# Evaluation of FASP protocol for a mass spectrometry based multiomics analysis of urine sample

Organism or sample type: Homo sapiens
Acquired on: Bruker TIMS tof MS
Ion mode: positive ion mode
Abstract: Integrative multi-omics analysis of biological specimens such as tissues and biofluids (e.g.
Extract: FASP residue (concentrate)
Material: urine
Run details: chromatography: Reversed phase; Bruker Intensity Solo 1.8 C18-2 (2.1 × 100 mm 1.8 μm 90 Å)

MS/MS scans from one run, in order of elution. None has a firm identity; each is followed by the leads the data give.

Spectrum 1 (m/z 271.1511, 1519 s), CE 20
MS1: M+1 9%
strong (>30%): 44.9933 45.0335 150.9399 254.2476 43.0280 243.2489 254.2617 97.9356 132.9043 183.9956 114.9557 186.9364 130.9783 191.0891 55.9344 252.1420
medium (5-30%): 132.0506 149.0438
By mass alone: 149.0438 C5H9O5+, 45.0335 C2H5O+. Formula: undetermined. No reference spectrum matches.

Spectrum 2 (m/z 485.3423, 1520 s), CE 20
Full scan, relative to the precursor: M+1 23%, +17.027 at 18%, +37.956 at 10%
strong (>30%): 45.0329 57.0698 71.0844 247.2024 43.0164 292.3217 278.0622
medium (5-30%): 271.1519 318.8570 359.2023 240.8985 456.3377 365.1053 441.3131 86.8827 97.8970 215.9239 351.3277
By mass alone: 57.0698 C4H9+, 45.0329 C2H5O+. Formula: undetermined. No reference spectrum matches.

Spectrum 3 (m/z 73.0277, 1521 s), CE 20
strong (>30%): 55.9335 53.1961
Tentative composition C3H5O2+. May be an in-source fragment. The spectrum may be mixed.

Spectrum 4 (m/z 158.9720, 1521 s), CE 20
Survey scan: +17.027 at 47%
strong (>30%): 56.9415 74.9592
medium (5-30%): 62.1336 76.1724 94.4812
Probably not a sample metabolite as such: iron adduct ion, FeC4H7O3+. A better scan would help confirm this.

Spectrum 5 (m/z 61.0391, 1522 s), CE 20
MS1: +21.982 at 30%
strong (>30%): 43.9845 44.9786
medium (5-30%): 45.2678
Tentative composition CH5N2O+. Some main peaks are unassigned, so the spectrum may be mixed.

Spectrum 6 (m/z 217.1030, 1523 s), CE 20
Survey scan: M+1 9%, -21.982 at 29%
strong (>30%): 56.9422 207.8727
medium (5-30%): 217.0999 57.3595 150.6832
Reads as inorganic or metal-containing ion. A better scan would help confirm this.

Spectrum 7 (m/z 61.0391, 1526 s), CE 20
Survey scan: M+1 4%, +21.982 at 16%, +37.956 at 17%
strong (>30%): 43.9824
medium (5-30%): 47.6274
Tentative composition CH5N2O+. A better scan would help confirm this. Some main peaks are unassigned, so the spectrum may be mixed.

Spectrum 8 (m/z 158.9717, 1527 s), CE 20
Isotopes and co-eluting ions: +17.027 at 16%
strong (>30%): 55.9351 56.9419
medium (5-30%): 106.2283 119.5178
Probably not a sample metabolite as such: iron adduct ion, FeC4H7O3+. A better scan would help confirm this.

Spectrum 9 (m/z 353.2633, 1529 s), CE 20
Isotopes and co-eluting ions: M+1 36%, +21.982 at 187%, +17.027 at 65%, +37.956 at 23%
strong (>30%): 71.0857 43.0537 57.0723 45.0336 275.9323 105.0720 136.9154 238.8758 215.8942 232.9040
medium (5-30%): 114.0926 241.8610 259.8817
By mass alone: 45.0336 C2H5O+, 43.0537 C3H7+. Formula: undetermined. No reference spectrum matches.

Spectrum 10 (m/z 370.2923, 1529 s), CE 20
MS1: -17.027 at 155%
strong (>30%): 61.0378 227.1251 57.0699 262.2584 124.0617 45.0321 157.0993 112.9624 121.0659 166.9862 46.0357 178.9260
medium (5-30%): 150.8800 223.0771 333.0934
Tentative composition C21H40NO4+. A better scan would help confirm this. Some main peaks are unassigned, so the spectrum may be mixed.

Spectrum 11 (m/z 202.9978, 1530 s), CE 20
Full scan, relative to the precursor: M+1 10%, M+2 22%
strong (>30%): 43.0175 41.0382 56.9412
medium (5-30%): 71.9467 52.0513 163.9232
Reads as inorganic or metal-containing ion. A better scan would help confirm this.

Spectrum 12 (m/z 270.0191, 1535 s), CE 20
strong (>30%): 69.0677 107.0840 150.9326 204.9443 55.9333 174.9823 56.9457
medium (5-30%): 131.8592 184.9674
Reads as inorganic or metal-containing ion. The spectrum may be mixed.

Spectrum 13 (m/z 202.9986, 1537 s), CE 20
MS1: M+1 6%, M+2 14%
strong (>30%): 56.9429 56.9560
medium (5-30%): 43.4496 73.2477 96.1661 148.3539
Reads as inorganic or metal-containing ion. A better scan would help confirm this.

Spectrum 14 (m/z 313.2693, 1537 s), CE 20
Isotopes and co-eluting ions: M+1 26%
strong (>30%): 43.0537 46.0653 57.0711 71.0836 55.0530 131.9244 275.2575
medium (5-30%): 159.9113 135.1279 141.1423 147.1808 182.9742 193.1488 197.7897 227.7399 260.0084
By mass alone: 46.0653 C2H8N+, 43.0537 C3H7+. Formula: undetermined. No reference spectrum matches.

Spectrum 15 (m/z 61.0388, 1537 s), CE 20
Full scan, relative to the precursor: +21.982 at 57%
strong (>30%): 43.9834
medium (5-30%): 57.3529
Tentative composition CH5N2O+. A better scan would help confirm this. Some main peaks are unassigned, so the spectrum may be mixed.

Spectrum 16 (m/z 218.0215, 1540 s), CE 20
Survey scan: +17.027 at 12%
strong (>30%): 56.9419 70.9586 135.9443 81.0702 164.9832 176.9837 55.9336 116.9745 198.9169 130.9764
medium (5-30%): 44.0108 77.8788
Reads as inorganic or metal-containing ion.

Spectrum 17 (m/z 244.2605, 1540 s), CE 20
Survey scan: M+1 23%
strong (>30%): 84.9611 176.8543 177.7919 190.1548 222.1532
Tentative composition C15H34NO+. A better scan would help confirm this. Some main peaks are unassigned, so the spectrum may be mixed.

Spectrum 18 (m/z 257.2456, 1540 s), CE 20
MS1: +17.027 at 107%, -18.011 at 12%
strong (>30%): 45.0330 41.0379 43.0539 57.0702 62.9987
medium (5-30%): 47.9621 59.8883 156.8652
Tentative composition C16H33O2+.
Candidates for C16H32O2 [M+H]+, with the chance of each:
0.25 Hexyl decanoate, CCCCCCCCCC(=O)OCCCCCC
0.75 none of these

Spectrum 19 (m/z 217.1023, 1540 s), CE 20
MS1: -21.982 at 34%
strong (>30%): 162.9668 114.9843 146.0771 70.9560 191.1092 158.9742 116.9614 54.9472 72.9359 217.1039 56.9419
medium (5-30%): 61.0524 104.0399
Reads as inorganic or metal-containing ion. A better scan would help confirm this.

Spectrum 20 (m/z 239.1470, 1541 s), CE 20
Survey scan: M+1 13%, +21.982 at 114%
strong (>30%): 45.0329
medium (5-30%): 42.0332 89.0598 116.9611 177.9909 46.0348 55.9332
Likely formula C10H22O6 ([M+H]+, ion C10H23O6+). A better scan would help confirm this.
Candidates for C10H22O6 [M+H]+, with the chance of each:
0.27 pentaethylene glycol, OCCOCCOCCOCCOCCO
0.73 none of these

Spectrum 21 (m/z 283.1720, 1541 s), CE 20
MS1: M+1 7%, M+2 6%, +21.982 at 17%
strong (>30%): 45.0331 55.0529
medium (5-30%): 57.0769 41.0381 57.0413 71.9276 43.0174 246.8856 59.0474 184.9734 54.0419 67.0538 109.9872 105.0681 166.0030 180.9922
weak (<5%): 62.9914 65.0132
Tentative composition C12H27O7+. A better scan would help confirm this.

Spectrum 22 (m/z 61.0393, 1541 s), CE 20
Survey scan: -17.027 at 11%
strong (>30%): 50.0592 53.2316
Ion formula CH5N2O+; adduct and structure open. A better scan would help confirm this. Some main peaks are unassigned, so the spectrum may be mixed.

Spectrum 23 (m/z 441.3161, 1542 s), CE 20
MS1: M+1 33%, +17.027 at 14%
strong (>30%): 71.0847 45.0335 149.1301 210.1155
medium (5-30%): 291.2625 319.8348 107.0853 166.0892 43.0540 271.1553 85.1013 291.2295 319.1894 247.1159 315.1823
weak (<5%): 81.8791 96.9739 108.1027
By mass alone: 107.0853 C8H11+, 71.0847 C5H11+, 45.0335 C2H5O+. Formula: undetermined. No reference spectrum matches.

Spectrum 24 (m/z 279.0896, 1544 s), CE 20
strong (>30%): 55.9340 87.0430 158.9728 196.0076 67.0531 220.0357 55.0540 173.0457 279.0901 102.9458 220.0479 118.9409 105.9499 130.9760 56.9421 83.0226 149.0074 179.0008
By mass alone: 87.0430 C4H7O2+, 55.0540 C4H7+. Formula: undetermined. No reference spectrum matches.

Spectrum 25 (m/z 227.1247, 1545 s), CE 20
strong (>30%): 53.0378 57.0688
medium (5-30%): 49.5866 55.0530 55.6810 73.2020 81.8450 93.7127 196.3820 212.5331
Tentative composition C12H19O4+. A better scan would help confirm this. The spectrum may be mixed.
Candidates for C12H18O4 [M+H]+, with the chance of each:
0.13 Dibutyl squarate, CCCCOc1c(OCCCC)c(=O)c1=O
0.87 none of these
